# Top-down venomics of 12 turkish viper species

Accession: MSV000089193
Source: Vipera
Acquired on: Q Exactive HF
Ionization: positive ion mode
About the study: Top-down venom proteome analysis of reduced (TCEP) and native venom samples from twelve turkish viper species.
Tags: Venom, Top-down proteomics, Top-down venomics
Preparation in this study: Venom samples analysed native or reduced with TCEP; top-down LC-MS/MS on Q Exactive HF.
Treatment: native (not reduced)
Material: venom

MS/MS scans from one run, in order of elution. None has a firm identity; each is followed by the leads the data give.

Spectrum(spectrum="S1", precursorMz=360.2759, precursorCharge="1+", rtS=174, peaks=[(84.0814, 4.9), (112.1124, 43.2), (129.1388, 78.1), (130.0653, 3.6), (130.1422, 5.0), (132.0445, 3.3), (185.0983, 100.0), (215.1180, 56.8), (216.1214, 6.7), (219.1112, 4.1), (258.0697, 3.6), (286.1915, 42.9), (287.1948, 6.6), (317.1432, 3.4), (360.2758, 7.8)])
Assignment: C20H34N5O+; most likely C20H33N5O as [M+H]+. No structure assigned.
Chance of each structure for C20H33N5O [M+H]+: NCCCNCCCCNCCCNC(=O)Cc1cc2ccccc2[nH]1 (in silico): 12%; NCCCNCCCCNCCCNC(=O)Cc1c[nH]c2ccccc12 (in silico): 5%; something else: 83%
Annotated peaks: m/z 84.0814 C5H10N+; m/z 112.1124 C7H14N+; m/z 129.1388 C7H17N2+; m/z 215.1180 C13H15N2O+; m/z 286.1915 C17H24N3O+ (loss of C3H10N2); m/z 360.2758 C20H34N5O+ (precursor)

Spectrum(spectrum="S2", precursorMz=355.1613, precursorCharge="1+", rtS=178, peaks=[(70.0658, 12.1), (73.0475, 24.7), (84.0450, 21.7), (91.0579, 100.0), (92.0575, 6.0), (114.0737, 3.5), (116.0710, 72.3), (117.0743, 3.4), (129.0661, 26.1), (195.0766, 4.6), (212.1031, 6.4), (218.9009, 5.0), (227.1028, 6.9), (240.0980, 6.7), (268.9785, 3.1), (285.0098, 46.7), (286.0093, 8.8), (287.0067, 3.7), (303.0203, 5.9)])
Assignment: C15H23N4O6+; most likely C15H22N4O6 as [M+H]+. No structure assigned. Much of the strong signal is not assigned to this ion.

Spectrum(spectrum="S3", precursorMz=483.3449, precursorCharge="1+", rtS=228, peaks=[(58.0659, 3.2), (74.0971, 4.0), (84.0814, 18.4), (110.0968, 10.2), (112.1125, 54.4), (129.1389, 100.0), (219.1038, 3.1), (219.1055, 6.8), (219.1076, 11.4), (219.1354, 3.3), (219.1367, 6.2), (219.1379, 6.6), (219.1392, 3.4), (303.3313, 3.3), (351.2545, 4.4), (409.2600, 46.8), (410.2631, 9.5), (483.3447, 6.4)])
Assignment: Fragments with one fitting formula: 129.1389 C7H17N2+, 112.1125 C7H14N+, 110.0968 C7H12N+, 84.0814 C5H10N+. Possible markers: 84.0814 (lysine or pipecolate immonium).

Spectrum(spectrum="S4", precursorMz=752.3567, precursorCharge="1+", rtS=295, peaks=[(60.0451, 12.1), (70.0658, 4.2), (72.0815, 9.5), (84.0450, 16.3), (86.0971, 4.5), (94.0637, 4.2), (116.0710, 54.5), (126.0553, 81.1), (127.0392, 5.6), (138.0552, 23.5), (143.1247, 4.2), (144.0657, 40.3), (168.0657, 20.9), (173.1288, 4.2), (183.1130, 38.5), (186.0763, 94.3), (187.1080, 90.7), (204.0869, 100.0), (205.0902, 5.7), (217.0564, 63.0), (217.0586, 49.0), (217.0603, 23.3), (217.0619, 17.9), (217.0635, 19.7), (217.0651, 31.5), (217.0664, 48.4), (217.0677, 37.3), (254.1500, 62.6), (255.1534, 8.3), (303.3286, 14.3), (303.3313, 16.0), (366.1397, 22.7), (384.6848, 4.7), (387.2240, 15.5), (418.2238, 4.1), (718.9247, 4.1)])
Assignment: Fragments with one fitting formula: 168.0657 C8H10NO3+, 144.0657 C6H10NO3+, 138.0552 C7H8NO2+, 127.0392 C6H7O3+, 126.0553 C6H8NO2+, 116.0710 C5H10NO2+, 84.0450 C4H6NO+, 72.0815 C4H10N+, 60.0451 C2H6NO+. Possible markers: 84.0450 (glutamate or glutamine fragment).

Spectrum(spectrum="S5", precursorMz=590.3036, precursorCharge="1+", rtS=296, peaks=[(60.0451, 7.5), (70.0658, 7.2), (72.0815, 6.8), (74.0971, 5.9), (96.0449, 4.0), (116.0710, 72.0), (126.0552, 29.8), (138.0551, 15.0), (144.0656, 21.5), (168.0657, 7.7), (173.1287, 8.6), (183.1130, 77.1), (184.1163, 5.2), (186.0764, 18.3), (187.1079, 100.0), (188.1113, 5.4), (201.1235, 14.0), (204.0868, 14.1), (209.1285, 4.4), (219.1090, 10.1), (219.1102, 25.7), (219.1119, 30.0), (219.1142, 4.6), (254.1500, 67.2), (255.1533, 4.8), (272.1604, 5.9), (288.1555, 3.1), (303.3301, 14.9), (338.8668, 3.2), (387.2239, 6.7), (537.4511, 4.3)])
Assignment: Fragments with one fitting formula: 173.1287 C8H17N2O2+, 144.0656 C6H10NO3+, 138.0551 C7H8NO2+, 126.0552 C6H8NO2+, 116.0710 C5H10NO2+, 74.0971 C4H12N+, 72.0815 C4H10N+, 70.0658 C4H8N+, 60.0451 C2H6NO+.

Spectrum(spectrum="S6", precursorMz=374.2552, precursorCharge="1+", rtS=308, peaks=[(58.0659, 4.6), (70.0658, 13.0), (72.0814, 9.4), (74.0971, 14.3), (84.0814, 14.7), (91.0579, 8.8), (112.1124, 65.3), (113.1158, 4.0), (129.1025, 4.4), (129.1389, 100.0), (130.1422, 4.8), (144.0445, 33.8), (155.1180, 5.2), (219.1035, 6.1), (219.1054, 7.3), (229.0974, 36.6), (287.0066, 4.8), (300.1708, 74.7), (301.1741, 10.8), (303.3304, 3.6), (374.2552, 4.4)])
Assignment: Formula candidates: C20H32N5O2+ (75% of fragment height). If right, neutral C20H31N5O2, [M+H]+. Assuming C20H32N5O2+: assigned ions: 300.1708 C17H22N3O2+, 229.0974 C13H13N2O2+, 155.1180 C8H15N2O+, 144.0445 C9H6NO+, 129.1389 C7H17N2+, 129.1025 C6H13N2O+, 112.1124 C7H14N+, 84.0814 C5H10N+, 74.0971 C4H12N+, 72.0814 C4H10N+, 70.0658 C4H8N+, 58.0659 C3H8N+.

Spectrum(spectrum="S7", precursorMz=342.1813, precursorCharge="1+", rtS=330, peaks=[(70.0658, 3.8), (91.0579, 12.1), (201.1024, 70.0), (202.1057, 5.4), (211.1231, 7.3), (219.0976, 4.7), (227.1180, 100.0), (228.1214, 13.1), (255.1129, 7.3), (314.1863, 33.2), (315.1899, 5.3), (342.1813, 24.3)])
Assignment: Best ion formula, uncertain: C19H24N3O3+.
Annotated peaks: m/z 201.1024 C12H13N2O+; m/z 211.1231 C14H15N2+; m/z 227.1180 C14H15N2O+; m/z 255.1129 C15H15N2O2+ (loss of C4H9NO); m/z 314.1863 C18H24N3O2+ (loss of CO); m/z 342.1813 C19H24N3O3+ (precursor)

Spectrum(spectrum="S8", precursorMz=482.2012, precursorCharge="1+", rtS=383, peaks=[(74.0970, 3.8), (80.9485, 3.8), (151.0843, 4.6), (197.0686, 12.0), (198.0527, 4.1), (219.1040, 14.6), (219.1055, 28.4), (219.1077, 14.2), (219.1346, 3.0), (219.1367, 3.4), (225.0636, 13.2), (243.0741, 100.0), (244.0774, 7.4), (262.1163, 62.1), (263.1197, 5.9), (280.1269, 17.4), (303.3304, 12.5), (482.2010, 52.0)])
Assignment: C22H29N5NaO6+; most likely C22H29N5O6 as [M+Na]+. No structure assigned. Class: Carboxylic acids and derivatives.
Chance of each structure for C22H29N5O6 [M+Na]+: NCCCCC(NC(=O)C1CCC(=O)N1)C(=O)NC(Cc1c[nH]c2ccc(O)cc12)C(=O)O (in silico): 22%; something else: 78%
Annotated peaks: m/z 151.0843 C6H12N2NaO+; m/z 197.0686 C10H10N2NaO+; m/z 198.0527 C10H9NNaO2+; m/z 219.1040 C16H13N+•; m/z 219.1055 C16H13N+•; m/z 219.1077 C5H16N4NaO4+; m/z 225.0636 C11H10N2NaO2+; m/z 243.0741 C11H12N2NaO3+; m/z 482.2010 C22H29N5NaO6+ (precursor)

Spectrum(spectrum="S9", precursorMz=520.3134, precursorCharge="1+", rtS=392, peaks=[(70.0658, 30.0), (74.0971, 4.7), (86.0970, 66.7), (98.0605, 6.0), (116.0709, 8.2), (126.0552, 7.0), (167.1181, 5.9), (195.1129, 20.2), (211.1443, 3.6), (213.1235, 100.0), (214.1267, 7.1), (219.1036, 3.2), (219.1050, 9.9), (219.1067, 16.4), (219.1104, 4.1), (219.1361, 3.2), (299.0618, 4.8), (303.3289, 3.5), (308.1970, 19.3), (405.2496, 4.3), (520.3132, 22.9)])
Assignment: Best ion formula, uncertain: C26H42N5O6+.
Chance of each structure: Probestin, CC(C)CC(NC(=O)C(O)C(N)Cc1ccccc1)C(=O)N1CCCC1C(=O)N1CCCC1C(=O)O as [M+NH4]+: 30%; CCCCCCCC(O)CC(=O)NC(Cc1cnc[nH]1)C(=O)N1CCCC1C(=O)N1CCCC1C(=O)O as [M+H]+ (in silico): 4%; something else: 66%
Annotated peaks: m/z 70.0658 C4H8N+; m/z 74.0971 C4H12N+; m/z 86.0970 C5H12N+; m/z 98.0605 C5H8NO+; m/z 116.0709 C5H10NO2+; m/z 126.0552 C6H8NO2+; m/z 167.1181 C9H15N2O+; m/z 195.1129 C10H15N2O2+; m/z 213.1235 C10H17N2O3+; m/z 308.1970 C16H26N3O3+; m/z 405.2496 C21H33N4O4+; m/z 520.3132 C26H42N5O6+ (precursor)

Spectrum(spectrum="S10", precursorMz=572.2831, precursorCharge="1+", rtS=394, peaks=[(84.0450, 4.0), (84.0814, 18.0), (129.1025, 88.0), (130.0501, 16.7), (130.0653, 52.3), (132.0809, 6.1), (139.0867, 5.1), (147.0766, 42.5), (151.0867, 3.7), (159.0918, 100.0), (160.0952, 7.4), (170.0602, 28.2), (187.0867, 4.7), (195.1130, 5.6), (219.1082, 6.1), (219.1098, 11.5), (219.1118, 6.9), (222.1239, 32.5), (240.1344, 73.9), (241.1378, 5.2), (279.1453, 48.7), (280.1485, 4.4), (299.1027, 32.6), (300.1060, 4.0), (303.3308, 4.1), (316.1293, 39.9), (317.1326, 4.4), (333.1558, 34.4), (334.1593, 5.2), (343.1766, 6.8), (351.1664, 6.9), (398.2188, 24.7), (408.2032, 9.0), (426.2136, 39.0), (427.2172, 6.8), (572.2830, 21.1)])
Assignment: C27H38N7O7+; most likely C27H37N7O7 as [M+H]+. No structure assigned. Class: Polypeptides.
Annotated peaks: m/z 84.0814 C5H10N+; m/z 129.1025 C6H13N2O+; m/z 130.0501 C5H8NO3+; m/z 130.0653 C9H8N+; m/z 132.0809 C9H10N+; m/z 139.0867 C7H11N2O+; m/z 147.0766 C5H11N2O3+; m/z 159.0918 C10H11N2+; m/z 170.0602 C11H8NO+; m/z 187.0867 C11H11N2O+; m/z 195.1130 C10H15N2O2+; m/z 219.1098 C7H15N4O4+; m/z 222.1239 C11H16N3O2+; m/z 240.1344 C11H18N3O3+; m/z 299.1027 C16H15N2O4+; m/z 316.1293 C16H18N3O4+; m/z 333.1558 C16H21N4O4+; m/z 351.1664 C16H23N4O5+; m/z 426.2136 C22H28N5O4+; m/z 572.2830 C27H38N7O7+ (precursor)

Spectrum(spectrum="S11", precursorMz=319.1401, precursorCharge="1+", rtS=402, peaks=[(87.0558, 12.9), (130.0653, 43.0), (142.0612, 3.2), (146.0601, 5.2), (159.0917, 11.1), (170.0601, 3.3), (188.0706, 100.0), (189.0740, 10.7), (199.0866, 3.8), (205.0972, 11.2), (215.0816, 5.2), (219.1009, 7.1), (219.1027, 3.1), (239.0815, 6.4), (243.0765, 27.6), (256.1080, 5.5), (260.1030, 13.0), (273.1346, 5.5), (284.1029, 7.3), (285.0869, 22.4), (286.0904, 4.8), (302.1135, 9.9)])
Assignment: [M+H]+ of C15H18N4O4; probably Asn-Trp, NC(=O)CC(N)C(=O)NC(Cc1c[nH]c2ccccc12)C(=O)O or a near isomer. Class: Carboxylic acids and derivatives.
Chance of each structure for C15H18N4O4 [M+H]+: Asn-Trp, NC(=O)CC(N)C(=O)NC(Cc1c[nH]c2ccccc12)C(=O)O: 71%; something else: 29%
Annotated peaks: m/z 87.0558 C3H7N2O+; m/z 130.0653 C9H8N+; m/z 146.0601 C9H8NO+; m/z 159.0917 C10H11N2+; m/z 188.0706 C11H10NO2+; m/z 205.0972 C11H13N2O2+; m/z 215.0816 C12H11N2O2+; m/z 239.0815 C14H11N2O2+ (loss of CH8N2O2); m/z 243.0765 C13H11N2O3+ (loss of C2H8N2O); m/z 256.1080 C14H14N3O2+ (loss of CH5NO2); m/z 260.1030 C13H14N3O3+ (loss of C2H5NO); m/z 273.1346 C14H17N4O2+ (loss of CH2O2); m/z 284.1029 C15H14N3O3+ (loss of H2O + NH3); m/z 302.1135 C15H16N3O4+ (loss of NH3)

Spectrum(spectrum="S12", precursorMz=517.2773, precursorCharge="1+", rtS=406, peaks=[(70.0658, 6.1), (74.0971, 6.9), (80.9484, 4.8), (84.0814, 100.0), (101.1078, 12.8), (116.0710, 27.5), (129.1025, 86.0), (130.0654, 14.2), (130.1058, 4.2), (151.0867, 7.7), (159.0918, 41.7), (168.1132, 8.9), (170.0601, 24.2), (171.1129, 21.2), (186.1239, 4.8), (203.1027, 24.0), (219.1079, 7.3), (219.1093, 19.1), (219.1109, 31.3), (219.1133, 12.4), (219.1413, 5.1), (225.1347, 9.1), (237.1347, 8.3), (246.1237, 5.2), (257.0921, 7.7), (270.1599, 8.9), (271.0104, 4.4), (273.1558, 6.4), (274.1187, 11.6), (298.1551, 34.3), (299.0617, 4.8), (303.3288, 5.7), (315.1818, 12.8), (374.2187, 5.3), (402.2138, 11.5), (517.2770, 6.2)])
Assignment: Best ion formula, uncertain: C25H37N6O6+.
Chance of each structure for C25H36N6O6 [M+H]+: NCCCCC(NC(=O)C(N)Cc1c[nH]c2ccccc12)C(=O)NC(CO)C(=O)N1CCCC1C(=O)O (in silico): 8%; NCCCCC(NC(=O)C(N)CO)C(=O)NC(Cc1c[nH]c2ccccc12)C(=O)N1CCCC1C(=O)O (in silico): 3%; something else: 89%
Annotated peaks: m/z 70.0658 C4H8N+; m/z 74.0971 C4H12N+; m/z 84.0814 C5H10N+; m/z 101.1078 C5H13N2+; m/z 116.0710 C5H10NO2+; m/z 129.1025 C6H13N2O+; m/z 130.0654 C9H8N+; m/z 151.0867 C8H11N2O+; m/z 159.0918 C10H11N2+; m/z 168.1132 C8H14N3O+; m/z 170.0601 C11H8NO+; m/z 171.1129 C8H15N2O2+; m/z 186.1239 C8H16N3O2+; m/z 203.1027 C8H15N2O4+; m/z 219.1093 C7H15N4O4+; m/z 219.1133 C12H15N2O2+; m/z 246.1237 C13H16N3O2+; m/z 257.0921 C14H13N2O3+; m/z 270.1599 C16H20N3O+; m/z 273.1558 C11H21N4O4+; m/z 274.1187 C14H16N3O3+; m/z 298.1551 C17H20N3O2+; m/z 374.2187 C19H28N5O3+; m/z 402.2138 C20H28N5O4+; m/z 517.2770 C25H37N6O6+ (precursor)

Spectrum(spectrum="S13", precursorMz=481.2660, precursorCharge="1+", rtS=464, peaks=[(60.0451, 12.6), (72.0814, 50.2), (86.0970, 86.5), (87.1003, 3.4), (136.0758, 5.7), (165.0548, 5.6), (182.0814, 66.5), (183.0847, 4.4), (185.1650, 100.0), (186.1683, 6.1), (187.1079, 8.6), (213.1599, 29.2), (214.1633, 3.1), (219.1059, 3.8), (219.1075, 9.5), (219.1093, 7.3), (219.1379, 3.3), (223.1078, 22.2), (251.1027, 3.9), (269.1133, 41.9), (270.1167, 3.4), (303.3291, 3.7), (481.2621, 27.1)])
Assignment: Formula candidates: C23H37N4O7+ (86% of fragment height). Fragments with one fitting formula: 136.0758 C8H10NO+, 86.0970 C5H12N+, 72.0814 C4H10N+, 60.0451 C2H6NO+. Possible markers: 86.0970 (leucine or isoleucine immonium).

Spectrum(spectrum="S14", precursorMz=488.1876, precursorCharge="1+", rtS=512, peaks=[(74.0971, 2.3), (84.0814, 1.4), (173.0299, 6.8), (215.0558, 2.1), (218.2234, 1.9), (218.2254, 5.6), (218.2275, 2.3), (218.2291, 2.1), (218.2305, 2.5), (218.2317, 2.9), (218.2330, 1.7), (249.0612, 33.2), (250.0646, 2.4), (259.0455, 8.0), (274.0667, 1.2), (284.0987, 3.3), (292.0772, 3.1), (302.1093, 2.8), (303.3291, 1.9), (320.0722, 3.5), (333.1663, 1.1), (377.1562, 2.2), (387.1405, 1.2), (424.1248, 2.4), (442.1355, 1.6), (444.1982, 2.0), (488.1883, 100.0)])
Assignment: Formula candidates: C20H30N3O11+ (70% of fragment height). If right, neutral C20H29N3O11, [M+H]+. Assuming C20H30N3O11+: main product ions: 444.1982 C19H30N3O9+, 442.1355 C19H24NO11+, 424.1248 C19H22NO10+, 377.1562 C15H25N2O9+, 320.0722 C10H14N3O9+, 302.1093 C9H20NO10+, 292.0772 C9H14N3O8+, 284.0987 C9H18NO9+, 259.0455 C10H11O8+, 249.0612 C9H13O8+, 215.0558 C9H11O6+, 173.0299 C3H9O8+, 84.0814 C5H10N+, 74.0971 C4H12N+.

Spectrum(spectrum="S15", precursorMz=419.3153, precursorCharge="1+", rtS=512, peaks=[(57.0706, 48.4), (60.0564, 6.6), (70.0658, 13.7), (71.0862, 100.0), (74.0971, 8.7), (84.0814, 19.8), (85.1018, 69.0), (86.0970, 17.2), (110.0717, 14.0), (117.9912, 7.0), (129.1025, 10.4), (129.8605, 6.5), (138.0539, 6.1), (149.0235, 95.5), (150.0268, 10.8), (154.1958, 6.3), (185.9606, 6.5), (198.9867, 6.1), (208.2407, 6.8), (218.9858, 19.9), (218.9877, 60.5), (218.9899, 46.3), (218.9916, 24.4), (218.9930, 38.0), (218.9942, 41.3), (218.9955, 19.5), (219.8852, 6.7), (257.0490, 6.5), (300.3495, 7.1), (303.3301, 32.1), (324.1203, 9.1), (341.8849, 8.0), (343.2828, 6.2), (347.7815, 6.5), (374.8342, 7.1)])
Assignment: Fragments with one fitting formula: 129.1025 C6H13N2O+, 110.0717 C5H8N3+, 86.0970 C5H12N+, 85.1018 C6H13+, 84.0814 C5H10N+, 74.0971 C4H12N+, 71.0862 C5H11+, 70.0658 C4H8N+, 57.0706 C4H9+. Possible markers: 86.0970 (leucine or isoleucine immonium), 84.0814 (lysine or pipecolate immonium).
